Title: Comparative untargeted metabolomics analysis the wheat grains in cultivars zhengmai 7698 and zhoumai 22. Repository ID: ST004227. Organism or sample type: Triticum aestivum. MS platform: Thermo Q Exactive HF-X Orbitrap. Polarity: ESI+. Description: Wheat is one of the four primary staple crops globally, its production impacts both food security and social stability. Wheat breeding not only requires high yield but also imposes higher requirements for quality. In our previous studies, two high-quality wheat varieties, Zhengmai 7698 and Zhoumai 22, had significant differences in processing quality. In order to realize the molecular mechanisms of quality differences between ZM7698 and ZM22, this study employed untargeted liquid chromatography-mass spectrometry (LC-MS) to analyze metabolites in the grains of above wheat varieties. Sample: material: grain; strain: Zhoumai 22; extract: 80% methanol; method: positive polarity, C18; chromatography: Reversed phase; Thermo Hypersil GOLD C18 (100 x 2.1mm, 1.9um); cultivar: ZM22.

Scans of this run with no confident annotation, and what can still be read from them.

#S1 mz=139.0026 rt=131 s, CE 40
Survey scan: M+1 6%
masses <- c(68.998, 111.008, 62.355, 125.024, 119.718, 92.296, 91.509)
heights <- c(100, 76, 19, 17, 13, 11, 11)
annotation <- c("C3HO2+", "C5H3O3+", NA, NA, NA, NA, NA)
-> Ion formula C6H3O4+; adduct and structure open. (p = 0.98)

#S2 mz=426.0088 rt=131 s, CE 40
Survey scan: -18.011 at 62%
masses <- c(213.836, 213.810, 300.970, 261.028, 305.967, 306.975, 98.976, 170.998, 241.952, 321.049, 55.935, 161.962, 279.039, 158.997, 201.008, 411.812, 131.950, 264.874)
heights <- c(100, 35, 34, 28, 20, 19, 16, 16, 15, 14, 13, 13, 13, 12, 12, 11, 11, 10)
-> Reads as inorganic or metal-containing ion. (p = 0.65)

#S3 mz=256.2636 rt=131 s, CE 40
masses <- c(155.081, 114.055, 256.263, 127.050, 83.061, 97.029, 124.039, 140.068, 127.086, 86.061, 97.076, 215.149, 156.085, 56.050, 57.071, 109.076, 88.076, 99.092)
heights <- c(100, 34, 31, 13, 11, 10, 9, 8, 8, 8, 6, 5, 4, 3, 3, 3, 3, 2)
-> Best ion formula, uncertain: C16H34NO+. This scan alone may not settle the call. Much of the strong signal is not assigned to this ion. The spectrum may be mixed.

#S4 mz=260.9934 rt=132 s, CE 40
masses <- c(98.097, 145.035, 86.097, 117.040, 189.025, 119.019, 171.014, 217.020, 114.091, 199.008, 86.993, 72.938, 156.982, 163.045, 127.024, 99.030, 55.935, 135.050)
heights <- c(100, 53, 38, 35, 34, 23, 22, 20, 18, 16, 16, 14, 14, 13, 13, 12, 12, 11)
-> Reads as inorganic or metal-containing ion. This scan alone may not settle the call. (p = 0.78) The spectrum may be mixed.

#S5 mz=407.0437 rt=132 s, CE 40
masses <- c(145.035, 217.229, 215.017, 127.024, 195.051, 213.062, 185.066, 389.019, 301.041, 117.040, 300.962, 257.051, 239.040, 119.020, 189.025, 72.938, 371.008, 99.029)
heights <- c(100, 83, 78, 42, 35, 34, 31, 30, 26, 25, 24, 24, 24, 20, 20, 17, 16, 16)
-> Ion formula C12H16NaO14+; adduct and structure open. This ion alone may not settle the call. The spectrum may be mixed.

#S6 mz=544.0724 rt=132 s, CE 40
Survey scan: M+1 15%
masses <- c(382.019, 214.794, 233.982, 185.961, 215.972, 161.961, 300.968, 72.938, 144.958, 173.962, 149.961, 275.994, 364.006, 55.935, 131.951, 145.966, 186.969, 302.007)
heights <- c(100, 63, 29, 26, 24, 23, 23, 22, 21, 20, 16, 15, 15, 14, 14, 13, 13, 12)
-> Reads as inorganic or metal-containing ion. (p = 0.80)

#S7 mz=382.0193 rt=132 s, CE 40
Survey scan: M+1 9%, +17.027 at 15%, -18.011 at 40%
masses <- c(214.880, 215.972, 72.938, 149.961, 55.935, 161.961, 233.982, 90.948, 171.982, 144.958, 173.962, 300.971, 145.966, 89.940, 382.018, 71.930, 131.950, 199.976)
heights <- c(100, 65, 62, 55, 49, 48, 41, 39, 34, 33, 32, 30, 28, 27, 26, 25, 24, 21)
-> Reads as inorganic or metal-containing ion. (p = 0.80)

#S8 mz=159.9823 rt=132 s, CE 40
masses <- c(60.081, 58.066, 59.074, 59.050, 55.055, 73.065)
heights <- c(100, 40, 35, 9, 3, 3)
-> Unknown. The spectrum may be mixed.

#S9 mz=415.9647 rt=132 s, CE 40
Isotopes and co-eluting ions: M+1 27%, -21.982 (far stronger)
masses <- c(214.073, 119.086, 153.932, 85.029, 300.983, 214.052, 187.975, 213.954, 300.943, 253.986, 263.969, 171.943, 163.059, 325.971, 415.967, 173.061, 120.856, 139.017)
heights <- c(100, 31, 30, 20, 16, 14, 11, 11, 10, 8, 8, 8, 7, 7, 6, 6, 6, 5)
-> Fragments with one fitting formula: 119.086 C9H11+, 85.029 C4H5O2+.

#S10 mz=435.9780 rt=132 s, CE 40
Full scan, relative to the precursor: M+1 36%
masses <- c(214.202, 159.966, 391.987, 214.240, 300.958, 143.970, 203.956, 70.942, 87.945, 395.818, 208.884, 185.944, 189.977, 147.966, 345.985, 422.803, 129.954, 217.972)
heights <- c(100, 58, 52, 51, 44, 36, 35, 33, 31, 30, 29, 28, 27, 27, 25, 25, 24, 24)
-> Reads as inorganic or metal-containing ion. (p = 0.65)

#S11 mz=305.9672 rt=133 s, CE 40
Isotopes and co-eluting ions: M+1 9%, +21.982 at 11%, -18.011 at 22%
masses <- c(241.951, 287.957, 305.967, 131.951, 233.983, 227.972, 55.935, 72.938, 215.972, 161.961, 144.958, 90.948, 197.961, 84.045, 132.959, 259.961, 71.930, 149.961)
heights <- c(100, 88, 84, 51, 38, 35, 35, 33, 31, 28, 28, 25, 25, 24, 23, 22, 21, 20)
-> Reads as inorganic or metal-containing ion. (p = 0.80)

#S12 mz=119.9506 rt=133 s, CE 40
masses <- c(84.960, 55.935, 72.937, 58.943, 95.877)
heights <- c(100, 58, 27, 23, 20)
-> Reads as inorganic or metal-containing ion. (p = 0.65) The spectrum may be mixed.

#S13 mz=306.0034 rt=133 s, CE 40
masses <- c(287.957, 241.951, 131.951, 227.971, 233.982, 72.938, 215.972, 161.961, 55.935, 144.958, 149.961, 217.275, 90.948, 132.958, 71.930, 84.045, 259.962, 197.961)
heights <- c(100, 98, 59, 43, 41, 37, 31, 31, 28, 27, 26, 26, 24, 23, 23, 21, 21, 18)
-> Reads as inorganic or metal-containing ion. (p = 0.80) The spectrum may be mixed.

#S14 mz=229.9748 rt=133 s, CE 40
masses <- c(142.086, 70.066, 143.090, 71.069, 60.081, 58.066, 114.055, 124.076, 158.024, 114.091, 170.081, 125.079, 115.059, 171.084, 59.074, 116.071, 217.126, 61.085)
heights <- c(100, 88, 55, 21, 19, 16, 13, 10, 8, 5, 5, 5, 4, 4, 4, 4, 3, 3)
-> Unknown. The spectrum may be mixed.

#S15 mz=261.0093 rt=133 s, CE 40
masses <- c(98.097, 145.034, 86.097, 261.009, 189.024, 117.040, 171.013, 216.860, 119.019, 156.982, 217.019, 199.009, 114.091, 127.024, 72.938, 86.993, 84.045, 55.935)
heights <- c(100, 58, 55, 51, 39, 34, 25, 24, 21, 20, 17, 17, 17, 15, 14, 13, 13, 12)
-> No annotation. The spectrum may be mixed.

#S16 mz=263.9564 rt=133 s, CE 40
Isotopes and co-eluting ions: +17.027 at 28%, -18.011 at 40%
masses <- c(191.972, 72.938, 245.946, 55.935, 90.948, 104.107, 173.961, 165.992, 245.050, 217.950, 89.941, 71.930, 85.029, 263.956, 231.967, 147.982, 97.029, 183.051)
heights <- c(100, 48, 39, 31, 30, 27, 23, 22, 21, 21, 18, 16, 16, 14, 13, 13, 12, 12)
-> Reads as inorganic or metal-containing ion. (p = 0.80)

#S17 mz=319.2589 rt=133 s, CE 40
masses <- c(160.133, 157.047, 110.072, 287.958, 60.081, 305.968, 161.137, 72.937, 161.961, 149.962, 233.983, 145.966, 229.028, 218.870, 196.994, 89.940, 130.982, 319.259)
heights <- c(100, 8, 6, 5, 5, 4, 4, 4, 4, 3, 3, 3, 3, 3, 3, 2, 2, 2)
annotation <- c("C8H18NO2+", NA, NA, NA, "C3H10N+", NA, NA, NA, NA, NA, NA, NA, NA, NA, NA, NA, NA, "precursor")
-> Best ion formula, uncertain: C16H35N2O4+. (p = 0.77) The spectrum may be mixed.

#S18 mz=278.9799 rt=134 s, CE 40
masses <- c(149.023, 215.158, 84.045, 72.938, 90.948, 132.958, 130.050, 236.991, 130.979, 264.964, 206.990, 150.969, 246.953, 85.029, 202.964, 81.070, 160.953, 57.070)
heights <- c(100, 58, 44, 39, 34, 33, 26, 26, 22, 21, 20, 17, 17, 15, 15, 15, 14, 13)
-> Fragments with one fitting formula: 85.029 C4H5O2+, 57.070 C4H9+. The spectrum may be mixed.

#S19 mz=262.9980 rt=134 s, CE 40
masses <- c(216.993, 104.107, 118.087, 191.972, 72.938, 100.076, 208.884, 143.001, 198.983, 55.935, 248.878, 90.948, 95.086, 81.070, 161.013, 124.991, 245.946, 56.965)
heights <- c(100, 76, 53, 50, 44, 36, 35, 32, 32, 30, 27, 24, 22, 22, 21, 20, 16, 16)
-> Probably not a sample metabolite as such: iron adduct ion, FeC9H9N3O3+. (p = 0.86) The spectrum may be mixed.

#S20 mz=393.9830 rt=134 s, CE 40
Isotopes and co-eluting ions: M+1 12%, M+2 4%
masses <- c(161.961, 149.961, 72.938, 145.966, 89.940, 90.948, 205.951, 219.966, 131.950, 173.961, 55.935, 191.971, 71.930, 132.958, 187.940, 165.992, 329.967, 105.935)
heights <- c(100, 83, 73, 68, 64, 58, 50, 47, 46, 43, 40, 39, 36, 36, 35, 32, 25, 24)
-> Reads as inorganic or metal-containing ion. (p = 0.80)

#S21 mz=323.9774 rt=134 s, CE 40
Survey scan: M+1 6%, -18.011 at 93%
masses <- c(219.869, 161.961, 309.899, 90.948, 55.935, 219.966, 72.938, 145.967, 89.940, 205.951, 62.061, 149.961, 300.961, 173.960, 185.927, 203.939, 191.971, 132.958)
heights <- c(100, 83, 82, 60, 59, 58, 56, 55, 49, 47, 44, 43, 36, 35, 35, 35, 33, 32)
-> Reads as inorganic or metal-containing ion. (p = 0.80)

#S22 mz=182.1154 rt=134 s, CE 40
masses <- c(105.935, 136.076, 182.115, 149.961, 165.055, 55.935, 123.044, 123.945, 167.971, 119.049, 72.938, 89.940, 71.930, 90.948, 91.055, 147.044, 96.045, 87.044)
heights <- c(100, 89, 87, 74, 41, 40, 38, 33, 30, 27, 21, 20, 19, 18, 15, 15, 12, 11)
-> Best ion formula, uncertain: C8H17NNaO2+. This ion alone may not settle the call. Much of the strong signal is not assigned to this ion. The spectrum may be mixed.

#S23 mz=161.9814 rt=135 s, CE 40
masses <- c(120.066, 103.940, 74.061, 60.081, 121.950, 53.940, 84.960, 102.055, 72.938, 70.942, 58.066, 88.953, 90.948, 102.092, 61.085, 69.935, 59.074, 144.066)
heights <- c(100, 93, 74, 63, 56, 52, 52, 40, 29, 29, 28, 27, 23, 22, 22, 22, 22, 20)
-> Reads as inorganic or metal-containing ion. (p = 0.80) The spectrum may be mixed.

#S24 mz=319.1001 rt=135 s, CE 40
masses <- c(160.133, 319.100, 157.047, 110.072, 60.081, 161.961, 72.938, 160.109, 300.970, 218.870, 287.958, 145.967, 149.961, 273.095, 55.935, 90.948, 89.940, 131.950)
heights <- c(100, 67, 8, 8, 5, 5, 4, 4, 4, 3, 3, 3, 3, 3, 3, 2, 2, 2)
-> Best ion formula, uncertain: C11H20NaO9+. The call may need more than this one scan. Much of the strong signal is not assigned to this ion. The spectrum may be mixed.

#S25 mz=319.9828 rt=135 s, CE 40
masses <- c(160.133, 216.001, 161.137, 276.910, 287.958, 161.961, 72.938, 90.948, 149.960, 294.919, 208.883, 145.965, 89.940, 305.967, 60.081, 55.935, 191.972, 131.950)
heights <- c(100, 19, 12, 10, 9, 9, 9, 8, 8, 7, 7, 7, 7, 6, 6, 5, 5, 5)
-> Reads as inorganic or metal-containing ion. (p = 0.80) The spectrum may be mixed.
